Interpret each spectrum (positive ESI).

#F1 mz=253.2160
+++ >50%: 105.034 163.075 | ++ 10-50%: 69.070 [C5H9+ loss of C11H20O2] 81.070 [C6H9+ loss of C10H20O2] 83.086 [C6H11+ loss of C10H18O2] 93.070 [C7H9+ loss of C9H20O2] 95.086 [C7H11+ loss of C9H18O2] 97.065 [C6H9O+ loss of C10H20O] 97.101 [C7H13+ loss of C9H16O2] 107.085 [C8H11+ loss of C8H18O2] 109.101 [C8H13+ loss of C8H16O2] 115.075 [C6H11O2+ loss of C10H18] 119.086 [C9H11+ loss of C7H18O2] 121.101 [C9H13+ loss of C7H16O2] 123.081 [C8H11O+ loss of C8H18O] 130.065 133.101 [C10H13+ loss of C6H16O2] 135.081 [C9H11O+ loss of C7H18O] 135.117 [C10H15+ loss of C6H14O2] 147.117 159.117 185.108 199.123 217.195 [C16H25+ loss of 2 H2O] | + <10%: 87.044 [C4H7O2+ loss of C12H22] 111.117 [C8H15+ loss of C8H14O2] 164.079 175.148 [C13H19+ loss of C3H10O2]
Call: Composition C16H29O2+; not identified further. Observed at 239 s.

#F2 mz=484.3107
+++ >50%: 197.154 [C12H21O2+] | ++ 10-50%: 89.060 [C4H9O2+] 103.039 [C4H7O3+] 198.157 | + <10%: 55.055 [C4H7+] 69.070 [C5H9+] 81.070 [C6H9+] 85.065 87.044 [C4H7O2+] 93.070 [C7H9+] 95.086 [C7H11+] 99.044 [C5H7O2+] 107.086 [C8H11+] 109.101 119.086 [C9H11+] 121.102 [C9H13+] 133.087 [C6H13O3+] 133.101 [C10H13+] 135.117 [C10H15+] 141.091 147.065 [C6H11O4+] 147.117 [C11H15+] 159.117 [C12H15+] 162.113 [C7H16NO3+] 227.180 [C17H23+] 413.302 430.302 431.316
Call: Likely formula C22H42O10 ([M+NH4]+, ion C22H46NO10+). Observed at 253 s.

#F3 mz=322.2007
+++ >50%: 59.050 [C3H7O+] 199.170 [C12H23O2+ loss of C6H5NO2] | ++ 10-50%: 57.070 [C4H9+] 71.086 [C5H11+] 81.070 [C6H9+] 93.070 [C7H9+] 95.086 [C7H11+] 97.065 [C6H9O+] 99.044 [C5H7O2+] 107.086 [C8H11+] 109.101 [C8H13+] 113.060 [C6H9O2+] 115.112 [C7H15O+] 117.091 [C6H13O2+] 121.101 [C9H13+] 147.117 [C11H15+ loss of C7H13NO4] 149.133 [C11H17+ loss of C7H11NO4] 151.076 [C9H11O2+ loss of C9H17NO2] 173.154 [C10H21O2+ loss of C8H7NO2] 287.164 [C18H23O3+ loss of H2O + NH3] 305.175 [C18H25O4+ loss of NH3] | + <10%: 55.055 [C4H7+] 67.055 [C5H7+] 71.050 [C4H7O+] 109.065 [C7H9O+] 149.097 [C10H13O+ loss of C8H15NO3] 153.091 [C9H13O2+ loss of C9H15NO2] 161.133 [C12H17+ loss of C6H11NO4]
Call: Best ion formula, uncertain: C18H28NO4+. Observed at 269 s.

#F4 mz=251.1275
+++ >50%: 209.118 [C12H17O3+ loss of C2H2O] | ++ 10-50%: 81.070 [C6H9+ loss of C8H10O4] 98.984 121.101 [C9H13+ loss of C5H6O4] 136.076 153.055 [C8H9O3+ loss of C6H10O] | + <10%: 55.055 [C4H7+ loss of C10H12O4] 57.070 [C4H9+ loss of C10H10O4] 59.050 [C3H7O+ loss of C11H12O3] 69.070 71.086 79.054 93.070 [C7H9+ loss of C7H10O4] 95.085 [C7H11+ loss of C7H8O4] 97.065 99.081 [C6H11O+ loss of C8H8O3] 107.086 [C8H11+ loss of C6H8O4] 109.101 [C8H13+ loss of C6H6O4] 123.081 135.044 135.117 [C10H15+ loss of C4H4O4] 139.039 [C7H7O3+ loss of C7H12O] 147.117 [C11H15+ loss of C3H4O4] 149.133 [C11H17+ loss of C3H2O4] 189.165 210.121 235.170 251.126 [precursor]
Call: Best ion formula, uncertain: C14H19O4+. Observed at 275 s.

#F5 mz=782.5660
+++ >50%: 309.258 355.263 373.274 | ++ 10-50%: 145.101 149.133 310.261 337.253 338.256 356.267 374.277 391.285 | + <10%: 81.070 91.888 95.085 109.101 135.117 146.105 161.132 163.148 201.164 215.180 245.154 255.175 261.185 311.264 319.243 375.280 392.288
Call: Best ion formula, uncertain: C48H77O8+. What was isolated is the M+1 isotope of that ion. Observed at 282 s.

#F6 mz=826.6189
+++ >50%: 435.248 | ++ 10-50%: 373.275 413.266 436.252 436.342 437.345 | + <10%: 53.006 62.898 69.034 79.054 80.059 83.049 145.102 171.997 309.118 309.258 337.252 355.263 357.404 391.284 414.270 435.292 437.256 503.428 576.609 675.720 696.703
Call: Best ion formula, uncertain: C50H84NO8+. This ion alone may not settle the call. Observed at 282 s.

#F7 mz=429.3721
+++ >50%: 149.096 [C10H13O+] | ++ 10-50%: 150.100 151.076 [C9H11O2+] | + <10%: 57.070 [C4H9+] 69.070 71.086 80.948 81.070 85.029 [C4H5O2+] 85.101 89.060 91.886 91.889 95.086 97.101 107.086 109.101 115.037 121.101 133.086 137.096 137.133 158.964 185.154 191.107 311.295 371.164 372.167
Call: Composition C29H49O2+; not identified further. This scan alone may not settle the call. Observed at 348 s.
Chance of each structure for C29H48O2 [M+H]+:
  CC(=CCCC1(C)CCc2c(C)c(O)c(C)c(C)c2O1)CCCC(C)CCCC(C)C (0.26)
  CCC(C)=CCCC(C)CCCC(C)CCCC1(C)CCc2cc(O)c(C)c(C)c2O1 (0.03)
  Cc1c(C)c2c(c(C)c1O)CCC(C)(CCCC(C)CCCC(C)CCC1CC1C)O2 (0.03)
  other (0.68)

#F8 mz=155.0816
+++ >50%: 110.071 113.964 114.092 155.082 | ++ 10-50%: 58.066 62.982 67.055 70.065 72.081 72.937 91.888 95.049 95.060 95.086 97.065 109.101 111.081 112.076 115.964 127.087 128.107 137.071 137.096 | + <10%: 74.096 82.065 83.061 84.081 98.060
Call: Best ion formula, uncertain: C7H11N2O2+. Observed at 380 s.

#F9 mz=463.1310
+++ >50%: 223.064 225.043 299.062 | ++ 10-50%: 73.047 90.977 91.058 149.045 165.091 167.056 205.123 227.022 281.051 300.062 | + <10%: 69.070 71.086 89.060 91.890 97.065 101.060 179.107 207.166 226.043 229.043 239.744 301.062 355.070 397.003
Call: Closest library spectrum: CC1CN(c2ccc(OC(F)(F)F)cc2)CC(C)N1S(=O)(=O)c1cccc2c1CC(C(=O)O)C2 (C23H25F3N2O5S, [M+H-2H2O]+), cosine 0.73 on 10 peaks; too weak to name it. Formula: undetermined. Low-mass fragments fit 165.091 C10H13O2+, 101.060 C5H9O2+, 97.065 C6H9O+, 89.060 C4H9O2+, 71.086 C5H11+, 69.070 C5H9+. Observed at 385 s.

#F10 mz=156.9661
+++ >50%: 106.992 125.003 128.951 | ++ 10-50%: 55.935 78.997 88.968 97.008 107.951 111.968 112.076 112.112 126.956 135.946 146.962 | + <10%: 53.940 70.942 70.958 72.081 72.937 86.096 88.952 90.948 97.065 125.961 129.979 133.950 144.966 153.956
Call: Reads as inorganic or metal-containing ion. Observed at 551 s.
